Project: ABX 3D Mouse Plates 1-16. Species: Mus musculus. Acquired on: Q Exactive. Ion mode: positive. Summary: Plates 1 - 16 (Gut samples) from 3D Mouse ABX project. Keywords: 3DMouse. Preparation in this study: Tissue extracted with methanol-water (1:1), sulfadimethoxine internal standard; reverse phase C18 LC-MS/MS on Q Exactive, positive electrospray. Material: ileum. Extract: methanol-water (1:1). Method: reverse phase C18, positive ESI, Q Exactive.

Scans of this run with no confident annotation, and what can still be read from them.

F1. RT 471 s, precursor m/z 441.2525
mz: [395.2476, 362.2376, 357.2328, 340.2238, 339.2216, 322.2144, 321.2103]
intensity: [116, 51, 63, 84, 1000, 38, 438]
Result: Precursor loses CH2O2 to 395.2476. Candidate ion formulas, none certain: C21H37N4O4S+, score 0.29; C20H43O6P2+, score 0.28.

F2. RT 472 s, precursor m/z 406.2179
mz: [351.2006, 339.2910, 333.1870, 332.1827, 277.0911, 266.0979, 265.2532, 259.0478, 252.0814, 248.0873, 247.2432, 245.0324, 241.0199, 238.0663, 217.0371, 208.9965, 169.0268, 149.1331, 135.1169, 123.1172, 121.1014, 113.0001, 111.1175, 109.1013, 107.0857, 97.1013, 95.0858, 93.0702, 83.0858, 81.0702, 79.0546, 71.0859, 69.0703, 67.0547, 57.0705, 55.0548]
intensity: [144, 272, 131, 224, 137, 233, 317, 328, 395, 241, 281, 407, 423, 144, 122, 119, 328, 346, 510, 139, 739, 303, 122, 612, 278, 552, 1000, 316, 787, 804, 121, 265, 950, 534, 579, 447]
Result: Fragments with one fitting formula: 149.1331 C11H17+, 135.1169 C10H15+, 123.1172 C9H15+, 121.1014 C9H13+, 111.1175 C8H15+, 109.1013 C8H13+, 107.0857 C8H11+, 97.1013 C7H13+, 95.0858 C7H11+, 93.0702 C7H9+, 83.0858 C6H11+, 81.0702 C6H9+, 79.0546 C6H7+, 71.0859 C5H11+, 69.0703 C5H9+, 67.0547 C5H7+, 57.0705 C4H9+, 55.0548 C4H7+.

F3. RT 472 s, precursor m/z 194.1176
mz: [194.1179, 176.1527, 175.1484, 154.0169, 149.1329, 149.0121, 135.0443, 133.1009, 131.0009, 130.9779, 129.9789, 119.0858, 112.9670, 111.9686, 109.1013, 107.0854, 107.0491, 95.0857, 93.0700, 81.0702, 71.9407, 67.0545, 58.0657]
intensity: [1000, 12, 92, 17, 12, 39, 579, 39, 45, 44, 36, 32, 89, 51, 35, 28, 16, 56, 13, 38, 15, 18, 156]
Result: [M]+ of C11H16NO2; best candidate, uncertain: (4-carboxyphenyl)methyl-trimethylazanium, C[N+](C)(C)Cc1ccc(C(=O)O)cc1. (p = 0.52).
Ranked candidates for C11H16NO2 [M]+: (4-carboxyphenyl)methyl-trimethylazanium, C[N+](C)(C)Cc1ccc(C(=O)O)cc1 0.52 | (3-carboxyphenyl)methyl-trimethylazanium, C[N+](C)(C)Cc1cccc(C(=O)O)c1 0.06 | none of these 0.42
Peaks: 194.1179: C11H16NO2+ (precursor) | 135.0443: C8H7O2+ loss of C3H9N | 133.1009: C10H13+ loss of CH3NO2 | 119.0858: C9H11+ loss of C2H5NO2 | 109.1013: C8H13+ loss of C3H3NO2 | 107.0854: C8H11+ loss of C3H5NO2 | 95.0857: C7H11+ loss of C4H5NO2 | 81.0702: C6H9+ | 58.0657: C3H8N+

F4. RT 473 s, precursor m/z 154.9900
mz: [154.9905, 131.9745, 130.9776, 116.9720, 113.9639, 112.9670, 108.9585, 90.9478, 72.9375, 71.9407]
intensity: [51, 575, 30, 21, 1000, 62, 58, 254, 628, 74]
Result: Reads as inorganic or metal-containing ion. (p = 0.80)

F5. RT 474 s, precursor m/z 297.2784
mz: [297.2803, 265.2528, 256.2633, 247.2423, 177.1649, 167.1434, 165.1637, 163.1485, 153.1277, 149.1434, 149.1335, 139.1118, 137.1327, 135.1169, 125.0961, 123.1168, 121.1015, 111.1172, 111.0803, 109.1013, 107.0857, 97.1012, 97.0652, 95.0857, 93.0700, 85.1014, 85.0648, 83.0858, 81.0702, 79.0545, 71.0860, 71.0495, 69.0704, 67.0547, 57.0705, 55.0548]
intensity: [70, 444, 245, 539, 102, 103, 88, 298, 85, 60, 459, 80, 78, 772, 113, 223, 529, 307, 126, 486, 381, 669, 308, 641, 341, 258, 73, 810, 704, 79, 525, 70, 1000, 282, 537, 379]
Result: Tentatively the lipid FA 18:1 methyl ester (C19H36O2, [M+H]+). (p = 0.65).
Peaks: 297.2803: C19H37O2+ (precursor) | 265.2528: C18H33O+ loss of CH4O | 247.2423: C18H31+ loss of CH6O2 | 167.1434: C11H19O+ | 165.1637: C12H21+ | 163.1485: C12H19+ | 153.1277: C10H17O+ | 149.1335: C11H17+ | 139.1118: C9H15O+ | 137.1327: C10H17+ | 135.1169: C10H15+ | 125.0961: C8H13O+ | 123.1168: C9H15+ | 121.1015: C9H13+ | 111.1172: C8H15+ | 111.0803: C7H11O+ | 109.1013: C8H13+ | 107.0857: C8H11+ | 97.1012: C7H13+ | 97.0652: C6H9O+ | 95.0857: C7H11+ | 93.0700: C7H9+ | 85.1014: C6H13+ | 85.0648: C5H9O+ | 83.0858: C6H11+ | 81.0702: C6H9+ | 79.0545: C6H7+ | 71.0860: C5H11+ | 71.0495: C4H7O+ | 69.0704: C5H9+ | 67.0547: C5H7+ | 57.0705: C4H9+ | 55.0548: C4H7+

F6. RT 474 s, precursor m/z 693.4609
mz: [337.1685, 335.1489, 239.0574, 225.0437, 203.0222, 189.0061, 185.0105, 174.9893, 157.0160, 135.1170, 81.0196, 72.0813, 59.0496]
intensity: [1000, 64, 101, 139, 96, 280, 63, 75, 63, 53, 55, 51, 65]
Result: Fragments with one fitting formula: 135.1170 C10H15+, 72.0813 C4H10N+, 59.0496 C3H7O+.

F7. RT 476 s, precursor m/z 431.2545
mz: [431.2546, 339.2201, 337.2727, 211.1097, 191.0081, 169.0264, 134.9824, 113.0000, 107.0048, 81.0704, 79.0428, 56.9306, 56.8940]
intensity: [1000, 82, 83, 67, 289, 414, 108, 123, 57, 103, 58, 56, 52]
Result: Tentative composition C20H41NaO6P+. (p = 0.54).
Ranked candidates for C20H41O6P [M+Na]+: CCCCCCCCCCCCCCCC1OCC(COP(=O)(O)OC)O1 (in silico) 0.13 | none of these 0.87
Peaks: 431.2546: C20H41NaO6P+ (precursor) | 337.2727: C19H38NaO3+ loss of CH3O3P | 191.0081: C4H9NaO5P+ | 134.9824: CH5NaO4P+ | 81.0704: C6H9+

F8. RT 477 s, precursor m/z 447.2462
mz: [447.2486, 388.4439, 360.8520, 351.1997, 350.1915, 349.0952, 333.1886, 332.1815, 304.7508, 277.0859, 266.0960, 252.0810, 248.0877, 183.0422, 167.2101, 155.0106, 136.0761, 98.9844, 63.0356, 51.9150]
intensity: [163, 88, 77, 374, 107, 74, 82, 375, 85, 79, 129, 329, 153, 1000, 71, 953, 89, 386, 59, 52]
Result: Tentative composition C20H41NaO7P+. A better scan would help confirm this. (p = 0.66).
Ranked candidates for C20H41O7P [M+Na]+: CCCCCCCCCCCCCCCC(=O)OCC(O)COP(=O)(O)OC 0.38 | none of these 0.62
